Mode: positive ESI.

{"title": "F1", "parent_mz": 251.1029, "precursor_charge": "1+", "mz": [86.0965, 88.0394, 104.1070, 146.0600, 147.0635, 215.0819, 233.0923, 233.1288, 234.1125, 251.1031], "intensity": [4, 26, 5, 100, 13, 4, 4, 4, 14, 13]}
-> Fragments with one fitting formula: 88.0394 C3H6NO2+. Elutes at 0.7 min.

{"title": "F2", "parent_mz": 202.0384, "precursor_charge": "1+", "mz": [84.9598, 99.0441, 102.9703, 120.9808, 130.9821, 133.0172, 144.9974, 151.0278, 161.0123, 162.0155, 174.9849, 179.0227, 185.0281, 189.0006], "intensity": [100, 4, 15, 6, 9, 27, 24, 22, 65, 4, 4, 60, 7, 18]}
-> Probably not a sample metabolite as such: calcium adduct ion, CaC6H12NO4+. A better scan would help confirm this. Estimated probability 0.93. Elutes at 0.8 min.

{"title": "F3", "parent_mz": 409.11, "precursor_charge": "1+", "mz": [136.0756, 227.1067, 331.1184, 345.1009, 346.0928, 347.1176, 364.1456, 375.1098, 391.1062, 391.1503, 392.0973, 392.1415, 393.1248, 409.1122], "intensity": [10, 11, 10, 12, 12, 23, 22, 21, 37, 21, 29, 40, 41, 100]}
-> Fragments with one fitting formula: 136.0756 C8H10NO+. Commonly read as 136.0756 (tyrosine immonium), though other structures fit. Elutes at 0.7 min.

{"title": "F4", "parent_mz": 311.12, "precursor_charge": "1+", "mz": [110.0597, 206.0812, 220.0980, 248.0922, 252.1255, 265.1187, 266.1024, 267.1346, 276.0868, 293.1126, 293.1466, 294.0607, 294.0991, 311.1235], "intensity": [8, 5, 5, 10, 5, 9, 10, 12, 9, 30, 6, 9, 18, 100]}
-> No confident match or formula. Elutes at 0.9 min.

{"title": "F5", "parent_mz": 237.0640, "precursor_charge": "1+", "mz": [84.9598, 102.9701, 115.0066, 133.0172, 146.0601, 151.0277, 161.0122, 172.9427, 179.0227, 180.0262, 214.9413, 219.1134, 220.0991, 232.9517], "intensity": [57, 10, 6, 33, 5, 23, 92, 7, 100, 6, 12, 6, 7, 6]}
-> Probably not a sample metabolite as such: calcium adduct ion, CaC7H17O6+. Estimated probability 0.95. Elutes at 0.8 min.

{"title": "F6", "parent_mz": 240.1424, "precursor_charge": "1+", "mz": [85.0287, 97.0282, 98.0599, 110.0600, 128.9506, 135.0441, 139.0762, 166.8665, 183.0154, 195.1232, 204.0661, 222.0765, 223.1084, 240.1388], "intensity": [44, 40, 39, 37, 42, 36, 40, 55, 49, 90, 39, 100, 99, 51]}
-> Fragments with one fitting formula: 110.0600 C6H8NO+, 98.0599 C5H8NO+. Elutes at 0.8 min.

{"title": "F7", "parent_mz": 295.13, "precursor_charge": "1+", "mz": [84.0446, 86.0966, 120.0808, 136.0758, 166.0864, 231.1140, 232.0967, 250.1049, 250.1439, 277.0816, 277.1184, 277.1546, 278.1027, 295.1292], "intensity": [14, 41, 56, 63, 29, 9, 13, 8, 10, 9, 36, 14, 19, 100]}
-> Fragments with one fitting formula: 136.0758 C8H10NO+, 120.0808 C8H10N+, 86.0966 C5H12N+, 84.0446 C4H6NO+. Commonly read as 136.0758 (tyrosine immonium), 120.0808 (phenylalanine immonium), 86.0966 (leucine or isoleucine immonium), though other structures fit. Elutes at 0.7 min.

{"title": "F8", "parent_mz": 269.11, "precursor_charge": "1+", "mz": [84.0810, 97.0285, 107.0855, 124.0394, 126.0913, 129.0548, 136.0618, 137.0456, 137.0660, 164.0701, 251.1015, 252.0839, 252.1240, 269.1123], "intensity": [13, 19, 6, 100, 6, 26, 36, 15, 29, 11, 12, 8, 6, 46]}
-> Fragments with one fitting formula: 137.0456 C5H5N4O+, 136.0618 C5H6N5+, 129.0548 C6H9O3+, 126.0913 C7H12NO+, 97.0285 C5H5O2+, 84.0810 C5H10N+. Commonly read as 136.0618 (protonated adenine), though other structures fit. Elutes at 0.9 min.

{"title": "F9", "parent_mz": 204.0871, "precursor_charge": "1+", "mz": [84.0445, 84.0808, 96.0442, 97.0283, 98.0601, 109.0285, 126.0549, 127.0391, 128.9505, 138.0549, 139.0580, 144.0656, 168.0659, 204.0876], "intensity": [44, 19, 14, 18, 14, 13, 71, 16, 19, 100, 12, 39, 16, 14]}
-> Fragments with one fitting formula: 144.0656 C6H10NO3+, 138.0549 C7H8NO2+, 127.0391 C6H7O3+, 126.0549 C6H8NO2+, 98.0601 C5H8NO+, 97.0283 C5H5O2+, 96.0442 C5H6NO+, 84.0808 C5H10N+, 84.0445 C4H6NO+. Commonly read as 84.0808 (lysine or pipecolate immonium), 84.0445 (glutamate or glutamine fragment), though other structures fit. Elutes at 0.9 min.

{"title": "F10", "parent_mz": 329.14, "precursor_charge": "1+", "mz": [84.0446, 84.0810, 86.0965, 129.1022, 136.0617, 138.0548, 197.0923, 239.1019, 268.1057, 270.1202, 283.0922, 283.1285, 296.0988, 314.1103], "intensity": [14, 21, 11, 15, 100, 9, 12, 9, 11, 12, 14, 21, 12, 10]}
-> Fragments with one fitting formula: 136.0617 C5H6N5+, 129.1022 C6H13N2O+, 86.0965 C5H12N+, 84.0810 C5H10N+, 84.0446 C4H6NO+. Commonly read as 136.0617 (protonated adenine), 84.0810 (lysine or pipecolate immonium), though other structures fit. Elutes at 0.9 min.

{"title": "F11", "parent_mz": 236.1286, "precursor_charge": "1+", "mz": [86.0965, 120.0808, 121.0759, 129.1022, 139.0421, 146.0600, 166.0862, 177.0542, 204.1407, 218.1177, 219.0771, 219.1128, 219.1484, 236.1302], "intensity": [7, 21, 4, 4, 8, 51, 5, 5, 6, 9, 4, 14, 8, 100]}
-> Fragments with one fitting formula: 129.1022 C6H13N2O+, 120.0808 C8H10N+, 86.0965 C5H12N+. Commonly read as 120.0808 (phenylalanine immonium), though other structures fit. Elutes at 0.6 min.

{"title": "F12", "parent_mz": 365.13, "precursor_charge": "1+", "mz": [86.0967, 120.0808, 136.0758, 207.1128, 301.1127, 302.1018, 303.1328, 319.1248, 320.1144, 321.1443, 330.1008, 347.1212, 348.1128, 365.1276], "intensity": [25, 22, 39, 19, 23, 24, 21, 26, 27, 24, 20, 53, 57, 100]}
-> Fragments with one fitting formula: 136.0758 C8H10NO+, 120.0808 C8H10N+, 86.0967 C5H12N+. Commonly read as 136.0758 (tyrosine immonium), 120.0808 (phenylalanine immonium), 86.0967 (leucine or isoleucine immonium), though other structures fit. Elutes at 0.7 min.

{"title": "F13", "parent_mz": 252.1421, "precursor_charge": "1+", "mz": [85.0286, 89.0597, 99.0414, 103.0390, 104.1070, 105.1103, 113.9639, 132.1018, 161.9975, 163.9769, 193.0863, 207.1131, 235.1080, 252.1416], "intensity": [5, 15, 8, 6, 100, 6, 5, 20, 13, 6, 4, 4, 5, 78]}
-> Fragments with one fitting formula: 132.1018 C6H14NO2+. Elutes at 0.8 min.

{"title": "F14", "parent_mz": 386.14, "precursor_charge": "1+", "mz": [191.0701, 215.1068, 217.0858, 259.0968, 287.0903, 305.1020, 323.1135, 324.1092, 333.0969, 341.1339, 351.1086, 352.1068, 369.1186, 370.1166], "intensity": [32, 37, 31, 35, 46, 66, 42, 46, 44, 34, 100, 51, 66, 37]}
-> Probably not a sample metabolite as such: calcium adduct ion, CaC17H29NO4Cl+. Estimated probability 0.70. Elutes at 0.7 min.

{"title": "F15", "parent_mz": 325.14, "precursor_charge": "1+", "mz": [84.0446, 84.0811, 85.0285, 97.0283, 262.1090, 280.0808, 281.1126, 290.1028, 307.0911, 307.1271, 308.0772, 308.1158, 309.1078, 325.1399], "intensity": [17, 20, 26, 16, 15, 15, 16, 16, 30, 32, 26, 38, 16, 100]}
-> Fragments with one fitting formula: 97.0283 C5H5O2+, 85.0285 C4H5O2+, 84.0811 C5H10N+, 84.0446 C4H6NO+. Commonly read as 84.0811 (lysine or pipecolate immonium), 84.0446 (glutamate or glutamine fragment), though other structures fit. Elutes at 0.9 min.

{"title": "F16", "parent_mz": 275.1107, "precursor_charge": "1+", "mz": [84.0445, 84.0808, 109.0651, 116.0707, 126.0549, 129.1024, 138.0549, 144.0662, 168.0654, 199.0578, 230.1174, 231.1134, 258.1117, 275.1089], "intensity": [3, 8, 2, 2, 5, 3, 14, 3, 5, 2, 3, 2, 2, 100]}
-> Fragments with one fitting formula: 168.0654 C8H10NO3+, 144.0662 C6H10NO3+, 138.0549 C7H8NO2+, 129.1024 C6H13N2O+, 126.0549 C6H8NO2+, 116.0707 C5H10NO2+, 109.0651 C7H9O+, 84.0808 C5H10N+, 84.0445 C4H6NO+. Commonly read as 84.0808 (lysine or pipecolate immonium), 84.0445 (glutamate or glutamine fragment), though other structures fit. Elutes at 0.9 min.

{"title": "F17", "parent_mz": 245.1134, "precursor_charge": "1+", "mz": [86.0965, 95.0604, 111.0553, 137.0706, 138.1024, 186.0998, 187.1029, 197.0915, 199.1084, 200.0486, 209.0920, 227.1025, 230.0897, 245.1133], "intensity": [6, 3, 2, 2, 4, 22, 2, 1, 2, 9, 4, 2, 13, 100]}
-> Fragments with one fitting formula: 138.1024 C7H12N3+, 111.0553 C5H7N2O+, 95.0604 C5H7N2+, 86.0965 C5H12N+. Commonly read as 86.0965 (leucine or isoleucine immonium), though other structures fit. Elutes at 0.8 min.

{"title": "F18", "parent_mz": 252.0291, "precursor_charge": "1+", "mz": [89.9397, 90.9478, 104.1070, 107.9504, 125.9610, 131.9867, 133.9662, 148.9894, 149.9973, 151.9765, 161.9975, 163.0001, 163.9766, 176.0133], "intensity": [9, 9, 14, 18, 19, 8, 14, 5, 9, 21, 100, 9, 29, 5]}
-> Reads as inorganic or metal-containing ion. Estimated probability 0.80. Elutes at 0.9 min.

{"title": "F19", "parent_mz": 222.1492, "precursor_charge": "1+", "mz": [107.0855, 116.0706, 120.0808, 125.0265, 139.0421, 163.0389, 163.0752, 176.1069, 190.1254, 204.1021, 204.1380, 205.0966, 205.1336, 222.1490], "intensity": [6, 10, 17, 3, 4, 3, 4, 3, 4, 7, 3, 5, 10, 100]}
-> Fragments with one fitting formula: 120.0808 C8H10N+, 116.0706 C5H10NO2+, 107.0855 C8H11+. Commonly read as 120.0808 (phenylalanine immonium), though other structures fit. Elutes at 0.7 min.

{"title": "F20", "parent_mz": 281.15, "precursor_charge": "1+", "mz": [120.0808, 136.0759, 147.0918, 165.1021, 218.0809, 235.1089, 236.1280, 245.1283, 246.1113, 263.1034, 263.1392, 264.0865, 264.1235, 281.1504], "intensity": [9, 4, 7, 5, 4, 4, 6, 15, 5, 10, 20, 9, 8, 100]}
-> Fragments with one fitting formula: 165.1021 C9H13N2O+, 147.0918 C9H11N2+, 136.0759 C8H10NO+, 120.0808 C8H10N+. Commonly read as 136.0759 (tyrosine immonium), 120.0808 (phenylalanine immonium), though other structures fit. Elutes at 0.7 min.

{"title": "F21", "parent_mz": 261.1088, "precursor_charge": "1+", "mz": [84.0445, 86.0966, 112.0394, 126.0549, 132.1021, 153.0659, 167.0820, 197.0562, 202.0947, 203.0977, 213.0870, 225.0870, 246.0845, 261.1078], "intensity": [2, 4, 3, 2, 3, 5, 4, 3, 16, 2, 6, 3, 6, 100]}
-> Fragments with one fitting formula: 167.0820 C8H11N2O2+, 153.0659 C7H9N2O2+, 132.1021 C6H14NO2+, 126.0549 C6H8NO2+, 112.0394 C5H6NO2+, 86.0966 C5H12N+, 84.0445 C4H6NO+. Commonly read as 86.0966 (leucine or isoleucine immonium), though other structures fit. Elutes at 0.7 min.

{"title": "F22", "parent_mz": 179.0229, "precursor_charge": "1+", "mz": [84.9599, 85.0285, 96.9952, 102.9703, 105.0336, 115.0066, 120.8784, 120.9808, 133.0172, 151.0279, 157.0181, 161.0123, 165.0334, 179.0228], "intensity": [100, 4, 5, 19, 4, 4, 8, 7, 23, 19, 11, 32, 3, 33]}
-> Probably not a sample metabolite as such: calcium adduct ion, CaC5H10NO2Na+. Estimated probability 0.68. Elutes at 0.8 min.

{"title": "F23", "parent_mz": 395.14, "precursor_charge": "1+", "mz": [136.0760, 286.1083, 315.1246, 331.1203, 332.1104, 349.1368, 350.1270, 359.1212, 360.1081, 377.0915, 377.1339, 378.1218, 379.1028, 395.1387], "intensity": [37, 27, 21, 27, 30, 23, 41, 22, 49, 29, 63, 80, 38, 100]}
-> Fragments with one fitting formula: 136.0760 C8H10NO+. Commonly read as 136.0760 (tyrosine immonium), though other structures fit. Elutes at 0.7 min.

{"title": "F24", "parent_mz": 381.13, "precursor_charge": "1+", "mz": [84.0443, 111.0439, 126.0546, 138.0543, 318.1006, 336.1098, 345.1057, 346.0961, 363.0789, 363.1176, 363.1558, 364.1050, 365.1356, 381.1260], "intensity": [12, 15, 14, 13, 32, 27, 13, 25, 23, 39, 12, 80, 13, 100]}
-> Fragments with one fitting formula: 111.0439 C6H7O2+, 84.0443 C4H6NO+. Commonly read as 84.0443 (glutamate or glutamine fragment), though other structures fit. Elutes at 0.9 min.

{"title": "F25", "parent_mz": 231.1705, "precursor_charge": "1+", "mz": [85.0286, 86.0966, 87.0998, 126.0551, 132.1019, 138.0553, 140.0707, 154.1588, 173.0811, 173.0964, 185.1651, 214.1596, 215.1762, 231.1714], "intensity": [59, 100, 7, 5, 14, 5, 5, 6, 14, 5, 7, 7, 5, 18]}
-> Fragments with one fitting formula: 154.1588 C10H20N+, 132.1019 C6H14NO2+, 86.0966 C5H12N+, 85.0286 C4H5O2+. Commonly read as 86.0966 (leucine or isoleucine immonium), though other structures fit. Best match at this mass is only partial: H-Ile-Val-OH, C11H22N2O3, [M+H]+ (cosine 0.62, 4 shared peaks). Elutes at 0.7 min.

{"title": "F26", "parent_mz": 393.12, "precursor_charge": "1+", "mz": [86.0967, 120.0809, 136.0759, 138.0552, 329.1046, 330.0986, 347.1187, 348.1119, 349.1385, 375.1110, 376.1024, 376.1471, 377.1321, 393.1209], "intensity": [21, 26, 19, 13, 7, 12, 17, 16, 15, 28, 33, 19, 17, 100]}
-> Fragments with one fitting formula: 138.0552 C7H8NO2+, 136.0759 C8H10NO+, 120.0809 C8H10N+, 86.0967 C5H12N+. Commonly read as 136.0759 (tyrosine immonium), 120.0809 (phenylalanine immonium), 86.0967 (leucine or isoleucine immonium), though other structures fit. Elutes at 0.7 min.

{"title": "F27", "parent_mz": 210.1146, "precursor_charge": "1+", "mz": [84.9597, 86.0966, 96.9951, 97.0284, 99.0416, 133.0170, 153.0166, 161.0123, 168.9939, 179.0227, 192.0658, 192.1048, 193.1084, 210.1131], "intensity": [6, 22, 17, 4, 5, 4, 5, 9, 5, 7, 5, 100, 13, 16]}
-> Fragments with one fitting formula: 86.0966 C5H12N+. Commonly read as 86.0966 (leucine or isoleucine immonium), though other structures fit. Elutes at 0.8 min.

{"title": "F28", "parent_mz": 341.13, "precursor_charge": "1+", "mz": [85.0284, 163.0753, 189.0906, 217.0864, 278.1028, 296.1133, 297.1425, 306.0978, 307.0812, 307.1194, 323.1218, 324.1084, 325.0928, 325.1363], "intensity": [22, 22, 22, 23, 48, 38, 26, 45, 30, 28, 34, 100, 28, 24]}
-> Reads as metal adduct ion. Estimated probability 0.65. Elutes at 0.7 min.

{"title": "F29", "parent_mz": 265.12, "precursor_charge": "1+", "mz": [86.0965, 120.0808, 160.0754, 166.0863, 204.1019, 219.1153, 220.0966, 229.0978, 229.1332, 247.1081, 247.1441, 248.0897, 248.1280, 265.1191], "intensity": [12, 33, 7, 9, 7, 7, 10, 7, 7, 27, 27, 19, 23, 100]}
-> Fragments with one fitting formula: 120.0808 C8H10N+, 86.0965 C5H12N+. Commonly read as 120.0808 (phenylalanine immonium), 86.0965 (leucine or isoleucine immonium), though other structures fit. Elutes at 0.7 min.

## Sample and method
Source given for the study: environmental samples
MS platform: Q Exactive
Study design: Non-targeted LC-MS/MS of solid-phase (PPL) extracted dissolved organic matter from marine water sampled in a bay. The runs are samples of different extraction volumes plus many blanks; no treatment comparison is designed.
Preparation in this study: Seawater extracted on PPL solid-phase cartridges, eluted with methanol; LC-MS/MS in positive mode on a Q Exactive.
Material: seawater dissolved organic matter
Method: positive mode
Extract: PPL solid-phase extraction
Title: Marine DOM Hawaii K-Bay Survey
Repository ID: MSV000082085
